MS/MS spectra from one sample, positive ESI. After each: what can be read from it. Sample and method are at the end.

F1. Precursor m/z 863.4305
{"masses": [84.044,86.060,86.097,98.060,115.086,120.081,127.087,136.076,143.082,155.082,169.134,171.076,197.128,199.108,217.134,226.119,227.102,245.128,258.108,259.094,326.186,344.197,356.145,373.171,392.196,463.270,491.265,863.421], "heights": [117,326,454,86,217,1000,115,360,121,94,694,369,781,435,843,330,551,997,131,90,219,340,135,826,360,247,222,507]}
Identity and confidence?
Fragments with one fitting formula: 171.076 C7H11N2O3+, 169.134 C9H17N2O+, 155.082 C7H11N2O2+, 143.082 C6H11N2O2+, 136.076 C8H10NO+, 127.087 C6H11N2O+, 120.081 C8H10N+, 115.086 C5H11N2O+, 98.060 C5H8NO+, 86.097 C5H12N+, 86.060 C4H8NO+, 84.044 C4H6NO+. Eluted at 2.6 min.

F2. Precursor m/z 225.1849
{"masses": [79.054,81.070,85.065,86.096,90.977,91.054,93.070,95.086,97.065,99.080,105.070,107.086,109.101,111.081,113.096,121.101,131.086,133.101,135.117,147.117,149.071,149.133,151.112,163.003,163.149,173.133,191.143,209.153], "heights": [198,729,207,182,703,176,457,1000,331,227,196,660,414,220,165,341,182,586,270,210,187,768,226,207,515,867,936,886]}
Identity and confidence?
Fragments with one fitting formula: 163.149 C12H19+, 151.112 C10H15O+, 149.133 C11H17+, 135.117 C10H15+, 121.101 C9H13+, 111.081 C7H11O+, 109.101 C8H13+, 107.086 C8H11+, 99.080 C6H11O+, 97.065 C6H9O+, 95.086 C7H11+, 93.070 C7H9+, 85.065 C5H9O+, 81.070 C6H9+, 79.054 C6H7+. Eluted at 3.7 min.

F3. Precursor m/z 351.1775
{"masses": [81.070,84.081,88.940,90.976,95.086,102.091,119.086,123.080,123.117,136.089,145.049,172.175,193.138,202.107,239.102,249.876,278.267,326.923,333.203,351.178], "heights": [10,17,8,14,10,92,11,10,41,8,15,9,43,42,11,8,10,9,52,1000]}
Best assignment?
Fragments with one fitting formula: 123.117 C9H15+, 119.086 C9H11+, 102.091 C5H12NO+, 95.086 C7H11+, 84.081 C5H10N+, 81.070 C6H9+. Eluted at 3.8 min.

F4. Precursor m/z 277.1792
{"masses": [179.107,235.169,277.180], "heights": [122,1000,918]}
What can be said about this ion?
Ion C17H25O3+, likely [M+H]+ of C17H24O3; structure open. (p = 0.74). Eluted at 4.1 min.
Annotated peaks: 179.107 = C11H15O2+ (C6H10O lost); 235.169 = C15H23O2+ (C2H2O lost); 277.180 = C17H25O3+ (precursor)
Candidates for C17H24O3 [M+H]+, with the chance of each: 0.09 (3,6-ditert-butyl-2-formylphenyl) acetate, CC(=O)Oc1c(C(C)(C)C)ccc(C(C)(C)C)c1C=O; 0.04 (2,6-ditert-butyl-4-formylphenyl) acetate, CC(=O)Oc1c(C(C)(C)C)cc(C=O)cc1C(C)(C)C; 0.03 CC(=O)OC=C1C=C(C(C)(C)C)C(=O)C(C(C)(C)C)=C1; 0.84 none of these

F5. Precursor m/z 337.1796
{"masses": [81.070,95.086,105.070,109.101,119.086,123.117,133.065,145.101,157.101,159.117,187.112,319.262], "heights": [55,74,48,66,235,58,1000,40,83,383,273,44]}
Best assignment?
Ion formula probably C22H25O3+. (p = 0.69). Eluted at 5.3 min.
Annotated peaks: 81.070 = C6H9+; 95.086 = C7H11+; 105.070 = C8H9+; 109.101 = C8H13+; 119.086 = C9H11+; 123.117 = C9H15+; 133.065 = C9H9O+; 145.101 = C11H13+; 157.101 = C12H13+; 159.117 = C12H15+; 187.112 = C13H15O+

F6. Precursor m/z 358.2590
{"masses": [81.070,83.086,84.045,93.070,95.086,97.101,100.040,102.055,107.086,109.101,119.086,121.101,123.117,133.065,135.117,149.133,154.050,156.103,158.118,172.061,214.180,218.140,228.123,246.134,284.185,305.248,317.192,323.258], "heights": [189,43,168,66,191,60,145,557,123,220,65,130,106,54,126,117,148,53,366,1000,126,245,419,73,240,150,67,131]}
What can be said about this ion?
Ion formula probably C19H36NO5+. (p = 0.76). Eluted at 5.5 min.
Annotated peaks: 81.070 = C6H9+; 83.086 = C6H11+; 84.045 = C4H6NO+; 93.070 = C7H9+; 95.086 = C7H11+; 97.101 = C7H13+; 100.040 = C4H6NO2+; 102.055 = C4H8NO2+; 107.086 = C8H11+; 109.101 = C8H13+; 119.086 = C9H11+; 121.101 = C9H13+; 123.117 = C9H15+; 133.065 = C9H9O+; 135.117 = C10H15+; 149.133 = C11H17+; 154.050 = C7H8NO3+; 156.103 = C8H14NO2+; 158.118 = C8H16NO2+; 172.061 = C7H10NO4+; 214.180 = C12H24NO2+; 228.123 = C11H18NO4+; 246.134 = C11H20NO5+; 284.185 = C15H26NO4+ (C4H10O lost)

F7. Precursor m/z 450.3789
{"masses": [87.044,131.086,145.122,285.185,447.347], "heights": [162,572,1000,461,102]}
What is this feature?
Ion formula probably C24H52NO6+. A better scan would help confirm this. (p = 0.87). Eluted at 5.6 min.
Annotated peaks: 87.044 = C4H7O2+; 131.086 = C10H11+; 145.122 = C8H17O2+

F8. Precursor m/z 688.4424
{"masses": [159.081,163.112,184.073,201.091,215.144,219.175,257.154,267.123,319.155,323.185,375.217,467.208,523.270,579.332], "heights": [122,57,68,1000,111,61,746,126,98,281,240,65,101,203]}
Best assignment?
Ranked ion formulas (unconfirmed): C39H62NO9+, score 0.52. The first would be C39H61NO9 as [M+H]+. If C39H62NO9+: assigned ions: 375.217 C22H31O5+, 323.185 C18H27O5+, 319.155 C18H23O5+, 267.123 C14H19O5+, 257.154 C17H21O2+, 219.175 C15H23O+, 215.144 C15H19O+, 201.091 C13H13O2+, 163.112 C11H15O+, 159.081 C11H11O+. Eluted at 5.9 min.

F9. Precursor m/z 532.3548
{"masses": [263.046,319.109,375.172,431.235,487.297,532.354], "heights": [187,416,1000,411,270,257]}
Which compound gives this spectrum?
Losses from the precursor: C2H7N to 487.297. Ranked ion formulas (unconfirmed): C31H51NO4P+, score 0.31. Eluted at 7.5 min.

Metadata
Sample origin: Homo sapiens
Acquired on: Q Exactive
This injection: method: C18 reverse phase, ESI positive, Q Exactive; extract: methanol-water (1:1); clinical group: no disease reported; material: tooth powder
Study: phase2 1000 teeth
Tags: Teeth, Stains
Accession: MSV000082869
